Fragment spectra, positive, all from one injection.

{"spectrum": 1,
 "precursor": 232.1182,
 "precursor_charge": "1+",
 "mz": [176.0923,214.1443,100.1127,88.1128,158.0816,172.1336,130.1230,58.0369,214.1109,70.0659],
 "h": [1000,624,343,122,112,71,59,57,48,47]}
Ion formula probably C11H14N5O+. May be an in-source fragment. Retention time: 325 s.

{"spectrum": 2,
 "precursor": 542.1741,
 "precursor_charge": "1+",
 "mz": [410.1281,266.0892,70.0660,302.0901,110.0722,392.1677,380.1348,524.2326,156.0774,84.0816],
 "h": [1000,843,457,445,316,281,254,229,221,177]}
Low-mass fragments fit 156.0774 C6H10N3O2+, 84.0816 C5H10N+, 70.0660 C4H8N+. Possible markers: 84.0816 (lysine or pipecolate immonium), 70.0660 (proline immonium). Formula candidates: C30H28N3O5S+ 0.31. Retention time: 325 s.

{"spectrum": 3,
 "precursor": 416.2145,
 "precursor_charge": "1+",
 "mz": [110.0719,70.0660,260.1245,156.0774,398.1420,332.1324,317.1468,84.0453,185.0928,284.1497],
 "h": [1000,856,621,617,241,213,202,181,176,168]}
Low-mass fragments fit 156.0774 C6H10N3O2+, 110.0719 C5H8N3+, 84.0453 C4H6NO+, 70.0660 C4H8N+. Possible markers: 110.0719 (histidine immonium), 84.0453 (glutamate or glutamine fragment), 70.0660 (proline immonium). Retention time: 325 s.

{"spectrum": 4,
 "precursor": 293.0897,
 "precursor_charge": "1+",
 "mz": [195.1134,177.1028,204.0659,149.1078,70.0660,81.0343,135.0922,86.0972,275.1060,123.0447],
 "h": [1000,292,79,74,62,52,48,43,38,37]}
Ion formula probably C12H18KN2O4+. This ion alone may not settle the call. (p = 0.88). Retention time: 325 s.
Annotated peaks: 70.0660 C4H8N+; 81.0343 C5H5O+; 86.0972 C5H12N+; 135.0922 C8H11N2+; 149.1078 C9H13N2+; 177.1028 C10H13N2O+; 195.1134 C10H15N2O2+; 204.0659 C11H10NO3+

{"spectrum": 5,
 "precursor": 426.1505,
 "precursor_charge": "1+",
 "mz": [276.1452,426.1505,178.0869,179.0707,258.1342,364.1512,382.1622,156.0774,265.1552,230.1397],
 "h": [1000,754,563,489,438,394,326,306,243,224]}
Mass differences fit CO2 to 382.1622. Formula candidates: C18H24N3O9+ 0.70. The first would be C18H23N3O9 as [M+H]+. Assuming C18H24N3O9+: fragment formulas: 382.1622 C17H24N3O7+, 364.1512 C17H22N3O6+, 265.1552 C14H21N2O3+, 258.1342 C12H20NO5+, 230.1397 C11H20NO4+, 179.0707 C10H11O3+, 178.0869 C10H12NO2+, 156.0774 C6H10N3O2+. Retention time: 325 s.

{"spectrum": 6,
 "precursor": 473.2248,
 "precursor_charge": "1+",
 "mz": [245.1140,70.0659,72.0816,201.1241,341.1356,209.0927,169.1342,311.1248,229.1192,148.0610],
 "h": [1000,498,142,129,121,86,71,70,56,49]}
Ion formula probably C20H33N4O9+. This spectrum alone may not be enough to confirm it. (p = 0.58). Retention time: 325 s.
Annotated peaks: 70.0659 C4H8N+; 72.0816 C4H10N+; 148.0610 C5H10NO4+; 169.1342 C9H17N2O+; 201.1241 C9H17N2O3+; 209.0927 C10H13N2O3+; 229.1192 C10H17N2O4+; 245.1140 C10H17N2O5+; 311.1248 C14H19N2O6+; 341.1356 C15H21N2O7+

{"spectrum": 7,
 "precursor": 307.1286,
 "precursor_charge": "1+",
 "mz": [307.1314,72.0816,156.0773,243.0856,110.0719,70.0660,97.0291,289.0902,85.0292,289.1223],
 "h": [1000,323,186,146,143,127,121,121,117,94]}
Ion formula probably C15H19N2O5+. (p = 0.72). Retention time: 325 s.
Annotated peaks: 70.0660 C4H8N+; 72.0816 C4H10N+; 85.0292 C4H5O2+; 97.0291 C5H5O2+; 307.1314 C15H19N2O5+ (precursor)

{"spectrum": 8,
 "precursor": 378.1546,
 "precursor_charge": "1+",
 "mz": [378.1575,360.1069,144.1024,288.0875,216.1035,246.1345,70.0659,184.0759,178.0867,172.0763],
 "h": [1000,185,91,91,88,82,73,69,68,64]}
Mass differences fit C6H10O5 to 216.1035. Low-mass fragments fit 144.1024 C7H14NO2+, 70.0659 C4H8N+. Possible markers: 70.0659 (proline immonium). Retention time: 325 s.

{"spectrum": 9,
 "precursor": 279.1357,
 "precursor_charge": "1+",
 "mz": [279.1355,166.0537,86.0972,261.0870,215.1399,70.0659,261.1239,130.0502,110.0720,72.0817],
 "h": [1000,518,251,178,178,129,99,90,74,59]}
Low-mass fragments fit 130.0502 C5H8NO3+, 110.0720 C5H8N3+, 86.0972 C5H12N+, 72.0817 C4H10N+, 70.0659 C4H8N+. Possible markers: 86.0972 (leucine or isoleucine immonium), 70.0659 (proline immonium). Retention time: 325 s.

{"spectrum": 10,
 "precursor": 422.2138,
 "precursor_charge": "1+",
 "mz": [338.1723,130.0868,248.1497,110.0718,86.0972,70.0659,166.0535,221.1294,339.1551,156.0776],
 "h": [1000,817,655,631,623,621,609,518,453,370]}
Low-mass fragments fit 156.0776 C6H10N3O2+, 130.0868 C6H12NO2+, 110.0718 C5H8N3+, 86.0972 C5H12N+, 70.0659 C4H8N+. Possible markers: 110.0718 (histidine immonium), 86.0972 (leucine or isoleucine immonium), 70.0659 (proline immonium). Formula candidates: C17H32N3O9+ 0.10. Retention time: 326 s.

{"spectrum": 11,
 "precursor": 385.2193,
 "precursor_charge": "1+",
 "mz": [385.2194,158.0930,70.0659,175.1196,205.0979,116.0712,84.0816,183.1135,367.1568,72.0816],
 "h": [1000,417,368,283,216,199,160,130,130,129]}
[M+H]+ of C16H28N6O5; a weak lead is PyroGlu-Val-Arg, CC(C)C(NC(=O)C1CCC(=O)N1)C(=O)NC(CCCN=C(N)N)C(=O)O or something close to it. (p = 0.50). Retention time: 326 s.
Annotated peaks: 70.0659 C4H8N+; 72.0816 C4H10N+; 84.0816 C5H10N+; 116.0712 C5H10NO2+; 158.0930 C6H12N3O2+; 175.1196 C6H15N4O2+; 183.1135 C9H15N2O2+; 205.0979 C11H13N2O2+; 385.2194 C16H29N6O5+ (precursor)
Structure candidates for C16H28N6O5 [M+H]+, most likely first: 16% PyroGlu-Val-Arg, CC(C)C(NC(=O)C1CCC(=O)N1)C(=O)NC(CCCN=C(N)N)C(=O)O; 84% something else

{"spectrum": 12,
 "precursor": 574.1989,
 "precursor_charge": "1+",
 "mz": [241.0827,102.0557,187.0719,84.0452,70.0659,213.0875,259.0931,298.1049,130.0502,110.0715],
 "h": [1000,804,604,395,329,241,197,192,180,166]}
Ion formula probably C22H32N5O13+. (p = 0.89). Retention time: 326 s.
Annotated peaks: 70.0659 C4H8N+; 84.0452 C4H6NO+; 102.0557 C4H8NO2+; 110.0715 C5H8N3+; 130.0502 C5H8NO3+; 187.0719 C7H11N2O4+; 213.0875 C9H13N2O4+; 241.0827 C10H13N2O5+; 259.0931 C10H15N2O6+; 298.1049 C12H16N3O6+

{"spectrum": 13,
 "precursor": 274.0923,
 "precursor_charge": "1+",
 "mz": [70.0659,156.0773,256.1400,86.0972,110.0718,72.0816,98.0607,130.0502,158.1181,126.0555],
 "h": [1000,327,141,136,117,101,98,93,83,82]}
Likely formula C11H15NO7 ([M+H]+, ion C11H16NO7+). A better scan would help confirm this. (p = 0.79). Retention time: 326 s.
Annotated peaks: 70.0659 C4H8N+; 72.0816 C4H10N+; 86.0972 C5H12N+; 98.0607 C5H8NO+; 126.0555 C6H8NO2+; 130.0502 C5H8NO3+; 158.1181 C8H16NO2+

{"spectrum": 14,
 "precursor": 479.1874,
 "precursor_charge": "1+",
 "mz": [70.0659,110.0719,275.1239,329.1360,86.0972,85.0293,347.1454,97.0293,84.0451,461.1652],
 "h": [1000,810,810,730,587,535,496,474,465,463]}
Low-mass fragments fit 110.0719 C5H8N3+, 97.0293 C5H5O2+, 86.0972 C5H12N+, 85.0293 C4H5O2+, 84.0451 C4H6NO+, 70.0659 C4H8N+. Possible markers: 110.0719 (histidine immonium), 86.0972 (leucine or isoleucine immonium), 84.0451 (glutamate or glutamine fragment). Retention time: 326 s.

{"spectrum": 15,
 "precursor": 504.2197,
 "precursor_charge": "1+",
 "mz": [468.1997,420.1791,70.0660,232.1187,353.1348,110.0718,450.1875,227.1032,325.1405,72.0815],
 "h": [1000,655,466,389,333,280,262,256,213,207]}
Mass differences fit 2 H2O to 468.1997. Low-mass fragments fit 110.0718 C5H8N3+, 72.0815 C4H10N+, 70.0660 C4H8N+. Possible markers: 110.0718 (histidine immonium), 70.0660 (proline immonium). Retention time: 326 s.

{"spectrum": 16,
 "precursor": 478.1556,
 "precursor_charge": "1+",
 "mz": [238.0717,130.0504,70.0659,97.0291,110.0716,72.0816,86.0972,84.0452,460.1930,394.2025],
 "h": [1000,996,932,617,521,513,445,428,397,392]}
Ion formula probably C19H28NO13+. (p = 0.52). Retention time: 326 s.
Annotated peaks: 70.0659 C4H8N+; 72.0816 C4H10N+; 84.0452 C4H6NO+; 86.0972 C5H12N+; 97.0291 C5H5O2+; 130.0504 C5H8NO3+; 238.0717 C11H12NO5+

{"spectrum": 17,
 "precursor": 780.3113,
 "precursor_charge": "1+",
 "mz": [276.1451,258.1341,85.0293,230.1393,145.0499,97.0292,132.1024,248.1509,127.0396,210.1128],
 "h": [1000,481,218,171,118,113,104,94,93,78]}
Likely formula C30H53NO22 ([M+H]+, ion C30H54NO22+). (p = 0.86). Retention time: 326 s.
Annotated peaks: 85.0293 C4H5O2+; 97.0292 C5H5O2+; 127.0396 C6H7O3+; 132.1024 C6H14NO2+; 145.0499 C6H9O4+; 210.1128 C11H16NO3+; 230.1393 C11H20NO4+; 248.1509 C11H22NO5+; 258.1341 C12H20NO5+; 276.1451 C12H22NO6+

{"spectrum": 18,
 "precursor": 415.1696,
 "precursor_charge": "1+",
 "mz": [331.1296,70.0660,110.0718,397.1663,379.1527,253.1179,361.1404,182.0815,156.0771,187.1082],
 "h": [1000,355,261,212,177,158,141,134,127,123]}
Mass differences fit 3 H2O to 361.1404, C6H10O5 to 253.1179. Low-mass fragments fit 156.0771 C6H10N3O2+, 110.0718 C5H8N3+, 70.0660 C4H8N+. Possible markers: 110.0718 (histidine immonium), 70.0660 (proline immonium). Retention time: 326 s.

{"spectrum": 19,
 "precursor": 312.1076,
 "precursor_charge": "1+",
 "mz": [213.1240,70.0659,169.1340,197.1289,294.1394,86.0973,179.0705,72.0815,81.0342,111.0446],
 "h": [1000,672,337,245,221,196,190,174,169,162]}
Ion formula probably C14H18NO7+. This ion alone may not settle the call. Retention time: 326 s.

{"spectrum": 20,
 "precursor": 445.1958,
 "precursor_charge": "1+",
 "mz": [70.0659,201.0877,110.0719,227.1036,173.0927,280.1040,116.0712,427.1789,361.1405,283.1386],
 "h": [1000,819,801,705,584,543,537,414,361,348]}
Low-mass fragments fit 173.0927 C7H13N2O3+, 116.0712 C5H10NO2+, 110.0719 C5H8N3+, 70.0659 C4H8N+. Possible markers: 110.0719 (histidine immonium), 70.0659 (proline immonium). Retention time: 326 s.

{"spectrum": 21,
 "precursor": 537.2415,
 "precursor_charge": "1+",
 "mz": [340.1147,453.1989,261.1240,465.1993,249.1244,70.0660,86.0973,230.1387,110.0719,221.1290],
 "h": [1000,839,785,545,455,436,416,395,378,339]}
Low-mass fragments fit 110.0719 C5H8N3+, 86.0973 C5H12N+, 70.0660 C4H8N+. Possible markers: 110.0719 (histidine immonium), 86.0973 (leucine or isoleucine immonium), 70.0660 (proline immonium). Formula candidates: C22H33N8O8+ 0.10. Retention time: 327 s.

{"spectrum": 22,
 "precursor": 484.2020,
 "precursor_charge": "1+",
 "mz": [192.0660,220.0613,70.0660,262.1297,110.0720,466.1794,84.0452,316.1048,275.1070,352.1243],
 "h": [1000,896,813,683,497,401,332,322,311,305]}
Ion formula probably C19H34NO13+. (p = 0.72). Retention time: 327 s.
Annotated peaks: 70.0660 C4H8N+; 84.0452 C4H6NO+; 192.0660 C10H10NO3+; 220.0613 C11H10NO4+; 262.1297 C11H20NO6+; 352.1243 C13H22NO10+

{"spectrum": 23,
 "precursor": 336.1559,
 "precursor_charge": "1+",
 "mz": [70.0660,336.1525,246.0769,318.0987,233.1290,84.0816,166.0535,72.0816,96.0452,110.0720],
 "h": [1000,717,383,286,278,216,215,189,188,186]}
Formula candidates: C16H22N3O5+ 0.72. The first would be C16H21N3O5 as [M+H]+. Assuming C16H22N3O5+: fragments: 246.0769 C13H12NO4+, 233.1290 C13H17N2O2+, 110.0720 C5H8N3+, 96.0452 C5H6NO+, 84.0816 C5H10N+, 72.0816 C4H10N+, 70.0660 C4H8N+. Retention time: 327 s.

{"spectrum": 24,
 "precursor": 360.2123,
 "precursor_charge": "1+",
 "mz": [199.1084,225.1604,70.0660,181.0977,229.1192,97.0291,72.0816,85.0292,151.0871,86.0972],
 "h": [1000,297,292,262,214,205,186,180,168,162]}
Likely formula C16H29N3O6 ([M+H]+, ion C16H30N3O6+). (p = 0.82). Retention time: 327 s.
Annotated peaks: 70.0660 C4H8N+; 72.0816 C4H10N+; 85.0292 C4H5O2+; 86.0972 C5H12N+; 97.0291 C5H5O2+; 151.0871 C8H11N2O+; 181.0977 C9H13N2O2+; 199.1084 C9H15N2O3+; 225.1604 C12H21N2O2+; 229.1192 C10H17N2O4+

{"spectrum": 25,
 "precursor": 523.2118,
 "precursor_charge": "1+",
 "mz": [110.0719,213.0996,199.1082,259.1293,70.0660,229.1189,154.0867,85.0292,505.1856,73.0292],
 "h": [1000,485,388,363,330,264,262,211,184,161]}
Mass differences fit C12H20O10 to 199.1082. Low-mass fragments fit 154.0867 C8H12NO2+, 110.0719 C5H8N3+, 85.0292 C4H5O2+, 73.0292 C3H5O2+, 70.0660 C4H8N+. Possible markers: 110.0719 (histidine immonium), 70.0660 (proline immonium). Retention time: 327 s.

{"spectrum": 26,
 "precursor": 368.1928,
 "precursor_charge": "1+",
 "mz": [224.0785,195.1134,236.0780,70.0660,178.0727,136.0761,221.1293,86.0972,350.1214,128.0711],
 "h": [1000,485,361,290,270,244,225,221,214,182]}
Low-mass fragments fit 136.0761 C8H10NO+, 128.0711 C6H10NO2+, 86.0972 C5H12N+, 70.0660 C4H8N+. Possible markers: 136.0761 (tyrosine immonium), 86.0972 (leucine or isoleucine immonium), 70.0660 (proline immonium). Retention time: 327 s.

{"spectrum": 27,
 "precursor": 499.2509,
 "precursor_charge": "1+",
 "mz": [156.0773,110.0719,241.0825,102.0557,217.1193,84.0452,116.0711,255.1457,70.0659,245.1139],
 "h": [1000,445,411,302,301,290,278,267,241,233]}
Ion formula probably C21H35N6O8+. This spectrum alone may not be enough to confirm it. (p = 0.60). Retention time: 327 s.
Annotated peaks: 70.0659 C4H8N+; 84.0452 C4H6NO+; 102.0557 C4H8NO2+; 110.0719 C5H8N3+; 116.0711 C5H10NO2+; 156.0773 C6H10N3O2+; 217.1193 C9H17N2O4+; 241.0825 C10H13N2O5+; 245.1139 C10H17N2O5+

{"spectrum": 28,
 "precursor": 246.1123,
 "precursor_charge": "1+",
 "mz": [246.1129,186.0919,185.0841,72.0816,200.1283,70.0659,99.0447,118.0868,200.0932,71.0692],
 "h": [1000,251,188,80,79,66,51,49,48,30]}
Ion formula probably C14H16NO3+. (p = 0.82). Retention time: 327 s.
Annotated peaks: 70.0659 C4H8N+; 72.0816 C4H10N+; 99.0447 C5H7O2+; 185.0841 C12H11NO+•; 186.0919 C12H12NO+; 246.1129 C14H16NO3+ (precursor)

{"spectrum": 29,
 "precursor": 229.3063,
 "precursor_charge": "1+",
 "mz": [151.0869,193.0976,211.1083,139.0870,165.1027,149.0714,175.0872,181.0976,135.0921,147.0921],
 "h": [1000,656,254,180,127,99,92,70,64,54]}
No annotation. Retention time: 327 s.

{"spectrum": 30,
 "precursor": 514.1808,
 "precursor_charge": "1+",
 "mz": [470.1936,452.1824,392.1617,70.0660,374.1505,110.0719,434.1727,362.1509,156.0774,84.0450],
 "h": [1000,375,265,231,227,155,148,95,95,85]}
Mass differences fit CO2 to 470.1936. Low-mass fragments fit 156.0774 C6H10N3O2+, 110.0719 C5H8N3+, 84.0450 C4H6NO+, 70.0660 C4H8N+. Possible markers: 110.0719 (histidine immonium), 70.0660 (proline immonium). Retention time: 327 s.

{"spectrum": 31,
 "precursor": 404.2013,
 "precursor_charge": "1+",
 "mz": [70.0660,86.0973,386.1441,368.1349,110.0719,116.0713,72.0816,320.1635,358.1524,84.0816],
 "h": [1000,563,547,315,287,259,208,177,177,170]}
Low-mass fragments fit 116.0713 C5H10NO2+, 110.0719 C5H8N3+, 86.0973 C5H12N+, 84.0816 C5H10N+, 72.0816 C4H10N+, 70.0660 C4H8N+. Possible markers: 110.0719 (histidine immonium), 86.0973 (leucine or isoleucine immonium), 84.0816 (lysine or pipecolate immonium). Retention time: 327 s.

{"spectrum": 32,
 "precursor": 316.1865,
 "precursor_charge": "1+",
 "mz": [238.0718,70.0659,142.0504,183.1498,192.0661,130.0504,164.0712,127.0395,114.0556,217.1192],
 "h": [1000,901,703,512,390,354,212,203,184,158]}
Ion formula C14H26N3O5+; adduct and structure open. This ion alone may not settle the call. (p = 0.96). Retention time: 327 s.
Annotated peaks: 70.0659 C4H8N+; 114.0556 C5H8NO2+; 127.0395 C6H7O3+; 130.0504 C5H8NO3+; 142.0504 C6H8NO3+; 164.0712 C9H10NO2+; 183.1498 C10H19N2O+; 217.1192 C9H17N2O4+

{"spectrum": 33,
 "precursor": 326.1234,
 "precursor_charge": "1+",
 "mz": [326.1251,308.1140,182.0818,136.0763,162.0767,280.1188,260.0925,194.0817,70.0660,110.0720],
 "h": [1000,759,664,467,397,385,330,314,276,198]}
Ion formula probably C15H20NO7+. (p = 0.58). Retention time: 328 s.
Annotated peaks: 70.0660 C4H8N+; 136.0763 C8H10NO+; 162.0767 C6H12NO4+; 182.0818 C9H12NO3+; 194.0817 C10H12NO3+; 260.0925 C14H14NO4+; 280.1188 C14H18NO5+; 308.1140 C15H18NO6+; 326.1251 C15H20NO7+ (precursor)

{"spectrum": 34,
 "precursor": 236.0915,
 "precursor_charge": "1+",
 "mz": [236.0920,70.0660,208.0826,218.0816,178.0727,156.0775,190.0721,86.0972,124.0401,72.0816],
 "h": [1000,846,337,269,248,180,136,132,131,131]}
Ion formula C12H14NO4+; adduct and structure open. A better scan would help confirm this. (p = 0.96). Retention time: 328 s.
Annotated peaks: 70.0660 C4H8N+; 72.0816 C4H10N+; 124.0401 C6H6NO2+; 218.0816 C12H12NO3+; 236.0920 C12H14NO4+ (precursor)

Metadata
Source given for the study: cereal vinegar sediment (food)
Instrument: Q Exactive HF-X
Sample metadata: extract: 80% methanol; material: cereal vinegar sediment; method: positive mode, HSS T3, Q Exactive HF-X
Data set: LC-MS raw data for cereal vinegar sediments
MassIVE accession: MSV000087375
